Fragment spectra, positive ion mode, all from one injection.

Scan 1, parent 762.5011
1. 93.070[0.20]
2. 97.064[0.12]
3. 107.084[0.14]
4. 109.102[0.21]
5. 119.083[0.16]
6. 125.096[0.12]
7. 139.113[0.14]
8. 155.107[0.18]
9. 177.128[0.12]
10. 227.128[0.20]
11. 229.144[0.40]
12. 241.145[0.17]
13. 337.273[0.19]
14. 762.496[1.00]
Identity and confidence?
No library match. No formula scored well. By mass alone: 155.107 C9H15O2+, 125.096 C8H13O+, 93.070 C7H9+. Retention 623 s.

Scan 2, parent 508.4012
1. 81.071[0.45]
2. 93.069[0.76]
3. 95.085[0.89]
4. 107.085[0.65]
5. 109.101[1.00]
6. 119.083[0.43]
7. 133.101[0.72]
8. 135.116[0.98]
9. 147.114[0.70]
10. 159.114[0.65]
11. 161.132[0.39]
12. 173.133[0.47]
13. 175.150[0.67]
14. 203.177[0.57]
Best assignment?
Composition C30H54NO5+; not identified further. A better scan would help confirm this. Retention 630 s.

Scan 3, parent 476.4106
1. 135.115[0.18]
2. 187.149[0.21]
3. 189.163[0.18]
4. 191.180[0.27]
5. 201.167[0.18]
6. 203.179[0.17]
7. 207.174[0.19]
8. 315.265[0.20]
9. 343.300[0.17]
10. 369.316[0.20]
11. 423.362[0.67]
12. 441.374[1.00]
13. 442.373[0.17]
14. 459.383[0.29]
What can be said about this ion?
C30H54NO3+; most likely C30H50O3 as [M+NH4]+. No structure assigned. Estimated probability 0.98. Retention 625 s.
Peaks:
459.383: C30H51O3+
423.362: C30H47O+
343.300: C24H39O+
207.174: C14H23O+
203.179: C15H23+
191.180: C14H23+
189.163: C14H21+
187.149: C14H19+

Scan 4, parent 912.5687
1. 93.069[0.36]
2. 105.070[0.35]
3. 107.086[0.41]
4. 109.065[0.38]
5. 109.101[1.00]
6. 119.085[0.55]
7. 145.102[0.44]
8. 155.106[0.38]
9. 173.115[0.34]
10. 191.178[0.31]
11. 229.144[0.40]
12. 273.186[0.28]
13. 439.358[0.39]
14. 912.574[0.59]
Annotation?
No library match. No formula scored well. By mass alone: 119.085 C9H11+, 109.101 C8H13+, 109.065 C7H9O+, 105.070 C8H9+, 93.069 C7H9+. Retention 603 s.

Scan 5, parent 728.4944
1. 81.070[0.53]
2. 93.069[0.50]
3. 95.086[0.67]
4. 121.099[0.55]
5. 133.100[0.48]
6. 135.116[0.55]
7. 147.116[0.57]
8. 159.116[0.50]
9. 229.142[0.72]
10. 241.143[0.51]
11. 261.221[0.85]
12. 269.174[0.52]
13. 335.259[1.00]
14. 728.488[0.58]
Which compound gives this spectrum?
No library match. No formula scored well. By mass alone: 159.116 C12H15+, 95.086 C7H11+, 81.070 C6H9+. Retention 631 s.

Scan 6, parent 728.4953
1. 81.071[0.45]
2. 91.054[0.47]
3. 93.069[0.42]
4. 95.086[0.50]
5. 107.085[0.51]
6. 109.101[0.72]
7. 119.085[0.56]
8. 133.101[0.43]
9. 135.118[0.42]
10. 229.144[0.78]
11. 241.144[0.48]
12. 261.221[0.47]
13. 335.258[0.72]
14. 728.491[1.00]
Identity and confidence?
Best ion formula, uncertain: C39H70NO11+. A better scan would help confirm this. Estimated probability 0.80. Retention 612 s.
Peaks:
728.491: C39H70NO11+ precursor
335.258: C21H35O3+
261.221: C18H29O+
241.144: C13H21O4+
229.144: C12H21O4+
119.085: C9H11+
109.101: C8H13+
107.085: C8H11+
95.086: C7H11+
93.069: C7H9+
91.054: C7H7+

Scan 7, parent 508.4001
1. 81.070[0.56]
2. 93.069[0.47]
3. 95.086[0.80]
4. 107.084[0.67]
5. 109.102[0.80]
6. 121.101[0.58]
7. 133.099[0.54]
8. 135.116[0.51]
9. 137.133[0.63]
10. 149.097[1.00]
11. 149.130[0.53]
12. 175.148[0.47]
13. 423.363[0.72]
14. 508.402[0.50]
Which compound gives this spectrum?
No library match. Tentative formulas, best first: C30H54NO5+ (score 0.75, explains 62%). Assuming C30H54NO5+: peaks explained: 175.148 C13H19+, 149.097 C10H13O+, 135.116 C10H15+, 109.102 C8H13+, 95.086 C7H11+, 93.069 C7H9+, 81.070 C6H9+. Retention 622 s.

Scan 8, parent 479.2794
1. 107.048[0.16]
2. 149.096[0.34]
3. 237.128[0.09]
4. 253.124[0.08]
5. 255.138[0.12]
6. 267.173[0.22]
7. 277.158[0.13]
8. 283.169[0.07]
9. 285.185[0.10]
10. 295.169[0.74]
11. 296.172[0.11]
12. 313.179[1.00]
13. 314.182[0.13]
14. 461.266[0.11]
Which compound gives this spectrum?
C30H39O5+; most likely C30H38O5 as [M+H]+. No structure assigned. Class: Prenol lipids. Estimated probability 0.79. Retention 639 s.
Peaks:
461.266: C30H37O4+
313.179: C20H25O3+
295.169: C20H23O2+
285.185: C19H25O2+
283.169: C19H23O2+
277.158: C20H21O+
267.173: C19H23O+
255.138: C17H19O2+
149.096: C10H13O+
107.048: C7H7O+

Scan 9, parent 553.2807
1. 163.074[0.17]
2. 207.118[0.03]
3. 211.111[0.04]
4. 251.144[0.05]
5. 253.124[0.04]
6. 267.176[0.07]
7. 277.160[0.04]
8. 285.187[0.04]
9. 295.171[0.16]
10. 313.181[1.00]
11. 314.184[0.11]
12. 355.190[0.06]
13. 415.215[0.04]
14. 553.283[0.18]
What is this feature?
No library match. Tentative formulas, best first: C27H46NaO8S+ (score 0.24, explains 97%). Retention 600 s.

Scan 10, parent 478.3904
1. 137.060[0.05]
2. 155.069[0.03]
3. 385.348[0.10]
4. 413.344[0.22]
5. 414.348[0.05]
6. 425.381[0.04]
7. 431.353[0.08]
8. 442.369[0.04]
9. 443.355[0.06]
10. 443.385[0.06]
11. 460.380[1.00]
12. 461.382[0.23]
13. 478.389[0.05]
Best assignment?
Best ion formula, uncertain: C29H52NO4+. A better scan would help confirm this. Retention 601 s.

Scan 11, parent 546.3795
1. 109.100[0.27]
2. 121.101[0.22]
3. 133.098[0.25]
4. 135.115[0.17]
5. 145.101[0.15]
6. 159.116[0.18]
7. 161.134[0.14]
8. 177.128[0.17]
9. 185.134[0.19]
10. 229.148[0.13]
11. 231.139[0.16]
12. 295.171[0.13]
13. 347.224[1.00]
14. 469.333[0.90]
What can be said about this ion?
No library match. No formula scored well. By mass alone: 159.116 C12H15+, 145.101 C11H13+, 109.100 C8H13+. Retention 601 s.

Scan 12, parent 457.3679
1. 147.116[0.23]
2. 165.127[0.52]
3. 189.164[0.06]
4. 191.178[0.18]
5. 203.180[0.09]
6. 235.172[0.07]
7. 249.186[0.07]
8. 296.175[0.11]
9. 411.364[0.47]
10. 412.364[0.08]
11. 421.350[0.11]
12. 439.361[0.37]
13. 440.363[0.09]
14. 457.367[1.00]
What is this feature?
Composition C30H49O3+; not identified further. A better scan would help confirm this. Retention 601 s.

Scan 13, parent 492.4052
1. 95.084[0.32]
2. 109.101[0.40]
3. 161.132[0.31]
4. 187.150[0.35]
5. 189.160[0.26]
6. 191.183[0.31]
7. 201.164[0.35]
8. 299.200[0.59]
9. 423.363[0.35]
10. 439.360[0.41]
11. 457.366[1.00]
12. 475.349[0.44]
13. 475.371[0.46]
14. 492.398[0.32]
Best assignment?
Best ion formula, uncertain: C30H54NO4+. Retention 629 s.

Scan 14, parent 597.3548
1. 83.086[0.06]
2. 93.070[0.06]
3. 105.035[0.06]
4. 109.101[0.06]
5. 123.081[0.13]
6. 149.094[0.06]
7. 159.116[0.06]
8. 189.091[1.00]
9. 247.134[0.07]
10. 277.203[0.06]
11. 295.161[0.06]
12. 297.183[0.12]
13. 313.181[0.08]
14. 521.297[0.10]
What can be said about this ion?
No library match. No formula scored well. By mass alone: 159.116 C12H15+, 123.081 C8H11O+, 109.101 C8H13+, 93.070 C7H9+. Retention 618 s.

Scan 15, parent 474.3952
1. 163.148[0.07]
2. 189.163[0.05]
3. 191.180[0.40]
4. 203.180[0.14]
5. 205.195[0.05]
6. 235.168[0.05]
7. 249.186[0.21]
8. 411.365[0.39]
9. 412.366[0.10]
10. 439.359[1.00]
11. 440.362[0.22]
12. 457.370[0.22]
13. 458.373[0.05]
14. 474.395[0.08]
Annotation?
Composition C30H52NO3+; not identified further. A better scan would help confirm this. Retention 605 s.

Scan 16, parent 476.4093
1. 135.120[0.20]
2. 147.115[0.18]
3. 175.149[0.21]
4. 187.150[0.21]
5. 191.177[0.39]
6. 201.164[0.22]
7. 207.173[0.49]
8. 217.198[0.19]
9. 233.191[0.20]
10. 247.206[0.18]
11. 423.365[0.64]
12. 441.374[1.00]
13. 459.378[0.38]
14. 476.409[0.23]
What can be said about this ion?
Composition C30H54NO3+; not identified further. A better scan would help confirm this. Retention 612 s.

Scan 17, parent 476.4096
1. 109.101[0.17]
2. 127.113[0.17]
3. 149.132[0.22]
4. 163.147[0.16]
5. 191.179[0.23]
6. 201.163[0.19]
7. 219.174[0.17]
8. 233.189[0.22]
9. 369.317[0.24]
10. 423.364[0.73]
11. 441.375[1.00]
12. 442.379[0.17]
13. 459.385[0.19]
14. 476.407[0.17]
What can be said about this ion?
Composition C30H54NO3+; not identified further. A better scan would help confirm this. Retention 618 s.

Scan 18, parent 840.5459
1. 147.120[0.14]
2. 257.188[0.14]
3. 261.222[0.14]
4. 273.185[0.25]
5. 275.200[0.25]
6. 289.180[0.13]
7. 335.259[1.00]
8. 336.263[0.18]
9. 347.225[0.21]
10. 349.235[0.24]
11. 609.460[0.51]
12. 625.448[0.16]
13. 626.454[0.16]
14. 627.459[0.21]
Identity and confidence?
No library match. No formula scored well. Retention 599 s.

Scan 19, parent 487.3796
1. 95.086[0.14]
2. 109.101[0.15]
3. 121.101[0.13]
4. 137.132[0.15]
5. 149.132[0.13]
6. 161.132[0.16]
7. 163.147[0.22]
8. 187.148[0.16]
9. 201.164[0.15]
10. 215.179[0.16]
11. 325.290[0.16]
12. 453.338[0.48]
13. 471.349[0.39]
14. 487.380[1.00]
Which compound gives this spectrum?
Composition C31H51O4+; not identified further. Estimated probability 1.00. Retention 625 s.
Peaks:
487.380: C31H51O4+ precursor
215.179: C16H23+
201.164: C15H21+
187.148: C14H19+
163.147: C12H19+
161.132: C12H17+
149.132: C11H17+
137.132: C10H17+
109.101: C8H13+
95.086: C7H11+

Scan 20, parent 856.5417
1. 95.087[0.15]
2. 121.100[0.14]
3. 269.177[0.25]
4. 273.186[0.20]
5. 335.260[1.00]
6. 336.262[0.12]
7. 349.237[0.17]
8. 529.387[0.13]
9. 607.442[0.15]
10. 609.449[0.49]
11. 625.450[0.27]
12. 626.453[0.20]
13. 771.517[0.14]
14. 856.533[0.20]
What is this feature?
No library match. No formula scored well. Retention 630 s.

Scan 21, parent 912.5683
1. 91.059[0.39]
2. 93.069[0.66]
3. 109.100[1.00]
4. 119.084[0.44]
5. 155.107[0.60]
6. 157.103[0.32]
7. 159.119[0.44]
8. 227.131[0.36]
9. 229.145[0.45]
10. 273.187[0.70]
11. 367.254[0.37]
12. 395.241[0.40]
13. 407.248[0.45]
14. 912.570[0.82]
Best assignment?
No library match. No formula scored well. By mass alone: 155.107 C9H15O2+, 109.100 C8H13+, 93.069 C7H9+. Retention 621 s.

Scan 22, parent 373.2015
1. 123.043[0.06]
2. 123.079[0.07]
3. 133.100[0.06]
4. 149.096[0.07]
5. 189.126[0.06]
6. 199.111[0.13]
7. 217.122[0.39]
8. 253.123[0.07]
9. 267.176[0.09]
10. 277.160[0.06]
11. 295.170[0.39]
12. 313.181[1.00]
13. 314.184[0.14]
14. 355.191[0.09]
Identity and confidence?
C22H29O5+; most likely C22H28O5 as [M+H]+. No structure assigned. Estimated probability 0.83. Retention 619 s.
Peaks:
355.191: C22H27O4+
313.181: C20H25O3+
295.170: C20H23O2+
217.122: C14H17O2+
199.111: C14H15O+
189.126: C13H17O+
149.096: C10H13O+
123.079: C8H11O+
123.043: C7H7O2+

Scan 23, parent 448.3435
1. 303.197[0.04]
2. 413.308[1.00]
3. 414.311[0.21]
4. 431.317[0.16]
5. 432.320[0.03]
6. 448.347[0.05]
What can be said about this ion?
Composition C27H46NO4+; not identified further. A better scan would help confirm this. Retention 605 s.

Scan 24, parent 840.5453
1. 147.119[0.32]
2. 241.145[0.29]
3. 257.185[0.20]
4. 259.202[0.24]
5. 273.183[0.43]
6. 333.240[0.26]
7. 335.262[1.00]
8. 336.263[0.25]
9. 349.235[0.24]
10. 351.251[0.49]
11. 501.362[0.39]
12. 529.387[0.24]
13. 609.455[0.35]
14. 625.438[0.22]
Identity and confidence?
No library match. No formula scored well. Retention 616 s.

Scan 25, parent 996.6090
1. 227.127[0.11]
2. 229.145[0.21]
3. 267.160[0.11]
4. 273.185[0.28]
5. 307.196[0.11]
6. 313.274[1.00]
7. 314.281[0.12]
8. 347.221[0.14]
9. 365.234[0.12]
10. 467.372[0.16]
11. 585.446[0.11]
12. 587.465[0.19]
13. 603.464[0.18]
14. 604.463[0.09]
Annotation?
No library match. No formula scored well. Retention 604 s.

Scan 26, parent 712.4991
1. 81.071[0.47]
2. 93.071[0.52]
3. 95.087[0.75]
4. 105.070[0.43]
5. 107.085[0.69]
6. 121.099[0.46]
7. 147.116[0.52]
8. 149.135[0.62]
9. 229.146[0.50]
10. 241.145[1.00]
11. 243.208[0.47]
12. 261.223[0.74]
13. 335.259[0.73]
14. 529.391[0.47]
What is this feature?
Best ion formula, uncertain: C39H70NO10+. Retention 628 s.

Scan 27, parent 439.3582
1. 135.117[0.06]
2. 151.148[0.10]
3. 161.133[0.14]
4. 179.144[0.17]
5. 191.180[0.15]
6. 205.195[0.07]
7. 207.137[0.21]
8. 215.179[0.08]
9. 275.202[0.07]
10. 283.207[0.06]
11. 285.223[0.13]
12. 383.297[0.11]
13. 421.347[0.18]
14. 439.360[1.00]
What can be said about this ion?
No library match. No formula scored well. Mass differences fit H2O to 421.347. By mass alone: 151.148 C11H19+, 135.117 C10H15+. Retention 597 s.

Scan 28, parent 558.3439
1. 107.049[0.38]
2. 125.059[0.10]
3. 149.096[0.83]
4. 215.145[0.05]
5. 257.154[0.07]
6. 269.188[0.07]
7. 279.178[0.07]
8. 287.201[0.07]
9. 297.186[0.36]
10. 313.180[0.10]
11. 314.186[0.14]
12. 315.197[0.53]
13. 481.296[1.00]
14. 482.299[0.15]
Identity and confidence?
Best ion formula, uncertain: C32H48NO7+. Estimated probability 0.53. Retention 610 s.
Peaks:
481.296: C30H41O5+
314.186: C20H26O3+•
313.180: C20H25O3+
257.154: C17H21O2+
149.096: C10H13O+
125.059: C7H9O2+
107.049: C7H7O+

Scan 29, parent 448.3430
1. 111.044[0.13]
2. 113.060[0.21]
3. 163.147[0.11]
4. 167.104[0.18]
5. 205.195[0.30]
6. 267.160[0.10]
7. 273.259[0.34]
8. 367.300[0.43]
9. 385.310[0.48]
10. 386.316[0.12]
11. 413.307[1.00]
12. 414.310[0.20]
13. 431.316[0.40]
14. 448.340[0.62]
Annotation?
C27H46NO4+; most likely C27H42O4 as [M+NH4]+. No structure assigned. Retention 621 s.

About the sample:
Sample origin: Euphorbia segetalis
Instrument: Maxis II q-TOF
Preparation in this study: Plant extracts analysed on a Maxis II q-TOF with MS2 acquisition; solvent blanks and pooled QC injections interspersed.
Project: Various plant parts
Keywords: Euphorbia, LC-MS
